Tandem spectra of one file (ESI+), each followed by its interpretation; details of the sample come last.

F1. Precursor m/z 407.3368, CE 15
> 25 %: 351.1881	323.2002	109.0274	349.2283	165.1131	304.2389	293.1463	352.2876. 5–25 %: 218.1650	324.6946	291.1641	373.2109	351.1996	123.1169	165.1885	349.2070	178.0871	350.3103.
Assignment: Small ions: 123.1169 C9H15+. It comes off at 1285 s.

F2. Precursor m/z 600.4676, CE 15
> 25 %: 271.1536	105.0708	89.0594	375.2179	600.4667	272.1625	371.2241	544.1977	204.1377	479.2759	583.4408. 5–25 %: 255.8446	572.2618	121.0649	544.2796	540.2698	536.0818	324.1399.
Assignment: Small ions: 89.0594 C4H9O2+. Ranked ion formulas (unconfirmed): C36H62N3O4+ 0.09. The spectrum may be mixed. It comes off at 1285 s.

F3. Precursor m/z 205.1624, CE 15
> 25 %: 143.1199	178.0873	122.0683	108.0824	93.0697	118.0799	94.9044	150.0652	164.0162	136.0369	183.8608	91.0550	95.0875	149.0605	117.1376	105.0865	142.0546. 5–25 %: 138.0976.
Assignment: Small ions: 117.1376 C6H17N2+. It comes off at 1285 s.

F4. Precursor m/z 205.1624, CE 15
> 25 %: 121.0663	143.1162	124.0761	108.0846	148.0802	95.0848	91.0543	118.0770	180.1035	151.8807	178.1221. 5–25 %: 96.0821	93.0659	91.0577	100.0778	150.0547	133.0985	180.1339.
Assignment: Unassigned. It comes off at 1286 s.

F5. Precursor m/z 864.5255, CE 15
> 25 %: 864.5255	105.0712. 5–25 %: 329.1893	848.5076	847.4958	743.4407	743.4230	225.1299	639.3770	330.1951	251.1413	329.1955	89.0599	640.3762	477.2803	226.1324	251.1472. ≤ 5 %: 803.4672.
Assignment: Neutral losses: NH3 to 847.4958. Small ions: 89.0599 C4H9O2+. It comes off at 1286 s.

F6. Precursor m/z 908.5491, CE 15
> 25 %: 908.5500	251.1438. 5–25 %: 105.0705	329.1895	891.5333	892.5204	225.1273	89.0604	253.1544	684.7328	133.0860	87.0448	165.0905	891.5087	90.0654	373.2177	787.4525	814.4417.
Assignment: Small ions: 89.0604 C4H9O2+, 87.0448 C4H7O2+. It comes off at 1287 s.

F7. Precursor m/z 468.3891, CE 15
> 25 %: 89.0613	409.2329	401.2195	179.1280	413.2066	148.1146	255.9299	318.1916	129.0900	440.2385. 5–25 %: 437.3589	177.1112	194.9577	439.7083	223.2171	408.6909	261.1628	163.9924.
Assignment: Tentative composition C24H54NO7+. The call may need more than this one scan. Much of the strong signal is not assigned to this ion. It comes off at 1287 s.

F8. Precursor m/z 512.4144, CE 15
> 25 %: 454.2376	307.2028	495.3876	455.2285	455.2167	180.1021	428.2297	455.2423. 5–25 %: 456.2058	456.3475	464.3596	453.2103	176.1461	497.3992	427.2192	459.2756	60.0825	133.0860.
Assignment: Neutral losses: NH3 to 495.3876, C4H8 to 456.3475. It comes off at 1287 s.

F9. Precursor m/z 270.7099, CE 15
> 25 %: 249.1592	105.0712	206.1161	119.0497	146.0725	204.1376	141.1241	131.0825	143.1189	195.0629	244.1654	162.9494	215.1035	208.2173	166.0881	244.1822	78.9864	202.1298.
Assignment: Unknown. The spectrum may be mixed. It comes off at 1288 s.

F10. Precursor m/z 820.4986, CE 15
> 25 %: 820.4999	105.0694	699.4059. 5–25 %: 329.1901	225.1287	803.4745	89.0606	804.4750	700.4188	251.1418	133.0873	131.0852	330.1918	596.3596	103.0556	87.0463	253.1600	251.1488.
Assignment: Neutral losses: NH3 to 803.4745. Small ions: 89.0606 C4H9O2+. It comes off at 1288 s.

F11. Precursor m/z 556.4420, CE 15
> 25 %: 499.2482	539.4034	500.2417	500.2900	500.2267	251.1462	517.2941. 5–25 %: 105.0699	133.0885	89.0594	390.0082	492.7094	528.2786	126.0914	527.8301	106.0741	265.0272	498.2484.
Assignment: Tentative composition C28H62NO9+. The call may need more than this one scan. Much of the strong signal is not assigned to this ion. It comes off at 1288 s.

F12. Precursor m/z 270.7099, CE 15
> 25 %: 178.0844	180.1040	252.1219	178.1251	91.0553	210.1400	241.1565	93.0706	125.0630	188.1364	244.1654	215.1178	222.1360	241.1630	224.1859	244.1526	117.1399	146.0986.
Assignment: No annotation. The spectrum may be mixed. It comes off at 1289 s.

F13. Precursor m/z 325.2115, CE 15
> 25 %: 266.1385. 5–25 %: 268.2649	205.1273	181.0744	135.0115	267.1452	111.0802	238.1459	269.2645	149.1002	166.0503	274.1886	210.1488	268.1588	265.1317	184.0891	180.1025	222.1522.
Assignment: Neutral losses: C3H9N to 266.1385. Ranked ion formulas (unconfirmed): C17H29N2O4+ 0.22. It comes off at 1290 s.

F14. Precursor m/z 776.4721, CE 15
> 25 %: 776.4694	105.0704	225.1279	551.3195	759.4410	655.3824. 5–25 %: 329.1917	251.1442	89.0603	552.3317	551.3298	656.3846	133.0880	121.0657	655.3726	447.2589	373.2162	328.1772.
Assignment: Neutral losses: NH3 to 759.4410. Small ions: 89.0603 C4H9O2+. It comes off at 1290 s.

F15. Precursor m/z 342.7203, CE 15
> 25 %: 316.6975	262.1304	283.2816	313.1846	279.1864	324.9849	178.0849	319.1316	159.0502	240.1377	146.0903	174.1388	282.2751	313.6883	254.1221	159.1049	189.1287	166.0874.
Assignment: Unassigned. The spectrum may be mixed. It comes off at 1291 s.

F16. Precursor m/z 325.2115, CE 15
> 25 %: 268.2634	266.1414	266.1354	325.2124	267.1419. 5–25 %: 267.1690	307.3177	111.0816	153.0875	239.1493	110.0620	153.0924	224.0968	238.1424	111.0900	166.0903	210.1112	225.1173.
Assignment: Neutral losses: C3H9N to 266.1354. Small ions: 111.0816 C7H11O+. It comes off at 1291 s.

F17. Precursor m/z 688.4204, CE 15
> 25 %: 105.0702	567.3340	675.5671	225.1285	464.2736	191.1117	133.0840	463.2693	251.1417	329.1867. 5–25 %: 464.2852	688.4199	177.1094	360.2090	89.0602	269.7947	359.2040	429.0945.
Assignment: Small ions: 89.0602 C4H9O2+. It comes off at 1292 s.

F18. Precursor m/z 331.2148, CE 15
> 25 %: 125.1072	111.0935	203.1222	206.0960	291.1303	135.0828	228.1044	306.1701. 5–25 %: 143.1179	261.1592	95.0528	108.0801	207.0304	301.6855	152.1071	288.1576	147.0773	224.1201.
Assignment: No confident match or formula. The spectrum may be mixed. It comes off at 1292 s.

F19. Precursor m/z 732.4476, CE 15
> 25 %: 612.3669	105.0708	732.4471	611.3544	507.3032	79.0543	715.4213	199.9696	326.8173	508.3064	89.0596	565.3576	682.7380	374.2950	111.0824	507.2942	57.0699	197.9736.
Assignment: Neutral losses: NH3 to 715.4213. Small ions: 89.0596 C4H9O2+, 57.0699 C4H9+. It comes off at 1292 s.

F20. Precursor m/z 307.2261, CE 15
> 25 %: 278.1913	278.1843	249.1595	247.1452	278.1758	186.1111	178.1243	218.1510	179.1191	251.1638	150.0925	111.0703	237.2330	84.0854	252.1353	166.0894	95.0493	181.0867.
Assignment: Neutral losses: C4H8 to 251.1638. The spectrum may be mixed. It comes off at 1293 s.

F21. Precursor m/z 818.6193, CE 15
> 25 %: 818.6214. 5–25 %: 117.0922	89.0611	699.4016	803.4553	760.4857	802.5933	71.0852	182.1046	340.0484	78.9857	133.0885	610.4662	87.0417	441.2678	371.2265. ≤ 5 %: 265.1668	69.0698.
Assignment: Small ions: 117.0922 C6H13O2+, 89.0611 C4H9O2+, 71.0852 C5H11+, 69.0698 C5H9+. It comes off at 1295 s.

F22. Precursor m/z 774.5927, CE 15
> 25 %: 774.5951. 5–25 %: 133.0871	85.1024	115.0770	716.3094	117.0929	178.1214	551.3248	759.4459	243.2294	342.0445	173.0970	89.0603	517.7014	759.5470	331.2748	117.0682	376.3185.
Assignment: Tentative composition C39H84NO13+. The call may need more than this one scan. It comes off at 1295 s.

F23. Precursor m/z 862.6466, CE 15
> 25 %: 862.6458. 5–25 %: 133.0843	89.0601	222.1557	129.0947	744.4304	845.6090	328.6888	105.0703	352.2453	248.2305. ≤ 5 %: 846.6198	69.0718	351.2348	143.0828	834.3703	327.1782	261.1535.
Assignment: Small ions: 89.0601 C4H9O2+. It comes off at 1295 s.

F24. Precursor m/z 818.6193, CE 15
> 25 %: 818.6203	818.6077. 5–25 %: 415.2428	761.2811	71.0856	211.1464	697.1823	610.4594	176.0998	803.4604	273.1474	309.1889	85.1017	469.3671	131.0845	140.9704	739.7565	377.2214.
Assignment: Tentative composition C41H88NO14+. The call may need more than this one scan. It comes off at 1296 s.

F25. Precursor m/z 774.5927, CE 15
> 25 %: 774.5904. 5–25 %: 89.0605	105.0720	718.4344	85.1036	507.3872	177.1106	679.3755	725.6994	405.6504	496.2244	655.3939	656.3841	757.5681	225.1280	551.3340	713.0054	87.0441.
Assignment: Neutral losses: NH3 to 757.5681. Small ions: 89.0605 C4H9O2+, 87.0441 C4H7O2+. It comes off at 1296 s.

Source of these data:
MS platform: Waters SYNAPT G2-S
